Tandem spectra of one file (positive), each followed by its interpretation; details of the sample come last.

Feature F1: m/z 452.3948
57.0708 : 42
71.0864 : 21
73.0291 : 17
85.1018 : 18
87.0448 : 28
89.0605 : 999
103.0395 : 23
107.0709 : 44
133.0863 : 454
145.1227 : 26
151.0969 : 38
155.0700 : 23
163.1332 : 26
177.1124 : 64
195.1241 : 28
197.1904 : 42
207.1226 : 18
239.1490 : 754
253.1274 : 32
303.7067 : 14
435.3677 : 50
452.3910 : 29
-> [M+NH4]+ of C24H50O6; probably CCCCCCCCCCCCCCOCCOCCOCCOCCOCCO or a near isomer. Class: Organooxygen compounds. Confidence 0.75. tR 7.4 min.
Possible structures for C24H50O6 [M+NH4]+ (probability): CCCCCCCCCCCCCCOCCOCCOCCOCCOCCO, p=0.75 | not listed, p=0.25
Peaks: 57.0708: C4H9+ | 107.0709: C4H11O3+ | 197.1904: C13H25O+ | 239.1490: C10H23O6+ | 435.3677: C24H51O6+ loss of NH3 | 452.3910: C24H54NO6+ (precursor)

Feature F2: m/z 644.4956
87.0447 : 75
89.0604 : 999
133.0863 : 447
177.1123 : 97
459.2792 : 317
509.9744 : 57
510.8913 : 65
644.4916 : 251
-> Likely formula C32H66O11 ([M+NH4]+, ion C32H70NO11+). Confidence 0.89. tR 7.4 min.
Possible structures for C32H66O11 [M+NH4]+ (probability): CCCCCCCCCCCCOCCOCCOCCOCCOCCOCCOCCOCCOCCOCCO, p=0.37 | CC(C)CC(C)CC(CC(C)C)OCCOCCOCCOCCOCCOCCOCCOCCOCCOCCO, p=0.06 | CCCCCCCCCCC(C)OCCOCCOCCOCCOCCOCCOCCOCCOCCOCCO (in silico), p=0.04 | not listed, p=0.53
Peaks: 87.0447: C4H7O2+ | 89.0604: C4H9O2+ | 133.0863: C6H13O3+ | 177.1123: C8H17O4+ | 459.2792: C20H43O11+ | 644.4916: C32H70NO11+ (precursor)

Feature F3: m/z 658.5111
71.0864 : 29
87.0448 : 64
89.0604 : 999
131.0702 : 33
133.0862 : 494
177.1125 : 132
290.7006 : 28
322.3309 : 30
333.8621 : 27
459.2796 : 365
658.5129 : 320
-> Likely formula C33H68O11 ([M+NH4]+, ion C33H72NO11+). Class: Organooxygen compounds. Confidence 0.78. tR 7.4 min.
Possible structures for C33H68O11 [M+NH4]+ (probability): C13-Alcohol-10-ethoxylate, CCCCCCCCCCCCCOCCOCCOCCOCCOCCOCCOCCOCCOCCOCCO, p=0.23 | CCCCCCCCCCCC(C)OCCOCCOCCOCCOCCOCCOCCOCCOCCOCCO, p=0.20 | CC(C)CCCCCCCCCCOCCOCCOCCOCCOCCOCCOCCOCCOCCOCCO, p=0.05 | not listed, p=0.52
Peaks: 87.0448: C4H7O2+ | 89.0604: C4H9O2+ | 133.0862: C6H13O3+ | 177.1125: C8H17O4+ | 459.2796: C20H43O11+ | 658.5129: C33H72NO11+ (precursor)

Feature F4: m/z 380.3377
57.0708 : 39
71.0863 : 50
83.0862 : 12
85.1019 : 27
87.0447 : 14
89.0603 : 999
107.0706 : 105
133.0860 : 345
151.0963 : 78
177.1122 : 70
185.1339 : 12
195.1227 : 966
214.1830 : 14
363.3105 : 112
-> [M+NH4]+ of C20H42O5; a weak lead is 3,6,9,12-Tetraoxatetracosan-1-ol, CCCCCCCCCCCCOCCOCCOCCOCCO or something close to it. Class: Organooxygen compounds. Confidence 0.69. tR 7.4 min.
Possible structures for C20H42O5 [M+NH4]+ (probability): 3,6,9,12-Tetraoxatetracosan-1-ol, CCCCCCCCCCCCOCCOCCOCCOCCO, p=0.69 | 2-[2-[2-(2-dodecan-2-yloxyethoxy)ethoxy]ethoxy]ethanol, CCCCCCCCCCC(C)OCCOCCOCCOCCO, p=0.09 | 2-[2-[2-(2-dodecan-3-yloxyethoxy)ethoxy]ethoxy]ethanol, CCCCCCCCCC(CC)OCCOCCOCCOCCO, p=0.06 | not listed, p=0.16
Peaks: 71.0863: C5H11+ | 107.0706: C4H11O3+ | 151.0963: C6H15O4+ | 195.1227: C8H19O5+ | 363.3105: C20H43O5+ loss of NH3

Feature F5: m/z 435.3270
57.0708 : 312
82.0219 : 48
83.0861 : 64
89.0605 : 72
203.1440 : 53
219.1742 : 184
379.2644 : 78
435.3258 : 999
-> Ion formula probably C30H43O2+. This scan alone may not settle the call. Confidence 0.86. tR 7.4 min.
Peaks: 57.0708: C4H9+ | 83.0861: C6H11+ | 203.1440: C14H19O+ | 219.1742: C15H23O+ | 379.2644: C26H35O2+ loss of C4H8 | 435.3258: C30H43O2+ (precursor)

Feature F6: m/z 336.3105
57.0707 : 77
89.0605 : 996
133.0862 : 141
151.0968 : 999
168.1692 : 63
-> [M+NH4]+ of C18H38O4; a weak lead is Triethylene Glycol Monododecyl Ether, CCCCCCCCCCCCOCCOCCOCCO or something close to it. Class: Organooxygen compounds. Confidence 0.67. tR 7.5 min.
Possible structures for C18H38O4 [M+NH4]+ (probability): Triethylene Glycol Monododecyl Ether, CCCCCCCCCCCCOCCOCCOCCO, p=0.67 | 2-[2-(2-dodecan-2-yloxyethoxy)ethoxy]ethanol, CCCCCCCCCCC(C)OCCOCCOCCO, p=0.05 | 2-[2-(2-dodecan-3-yloxyethoxy)ethoxy]ethanol, CCCCCCCCCC(CC)OCCOCCOCCO, p=0.04 | not listed, p=0.24
Peaks: 57.0707: C4H9+ | 151.0968: C6H15O4+

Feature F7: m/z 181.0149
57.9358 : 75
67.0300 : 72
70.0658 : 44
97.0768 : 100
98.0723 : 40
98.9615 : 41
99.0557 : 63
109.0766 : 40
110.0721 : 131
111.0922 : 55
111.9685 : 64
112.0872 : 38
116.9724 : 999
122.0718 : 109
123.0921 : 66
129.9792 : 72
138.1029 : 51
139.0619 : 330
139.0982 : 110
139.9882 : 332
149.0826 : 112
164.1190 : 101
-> Reads as nickel adduct ion (NiC6H9N3+). Confidence 0.63. tR 7.5 min.

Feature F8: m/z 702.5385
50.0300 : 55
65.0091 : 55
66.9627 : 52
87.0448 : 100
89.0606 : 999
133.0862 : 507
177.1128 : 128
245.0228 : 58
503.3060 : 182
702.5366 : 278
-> Likely formula C35H72O12 ([M+NH4]+, ion C35H76NO12+). Class: Organooxygen compounds. Confidence 0.86. tR 7.5 min.
Possible structures for C35H72O12 [M+NH4]+ (probability): CCCCCCCCCCCCCOCCOCCOCCOCCOCCOCCOCCOCCOCCOCCOCCO, p=0.46 | CC(C)CCCCCCCCCCOCCOCCOCCOCCOCCOCCOCCOCCOCCOCCOCCO, p=0.04 | not listed, p=0.50
Peaks: 87.0448: C4H7O2+ | 89.0606: C4H9O2+ | 133.0862: C6H13O3+ | 177.1128: C8H17O4+ | 503.3060: C22H47O12+ | 702.5366: C35H76NO12+ (precursor)

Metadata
Sample origin: Solanum tuberosum
MS platform: Orbitrap
Material: tuber skin (periderm)
Extract: methanol with 1% acetic acid
Tags: Solanum tuberosum, Colletotrichum coccodes, plant-pathogen interaction
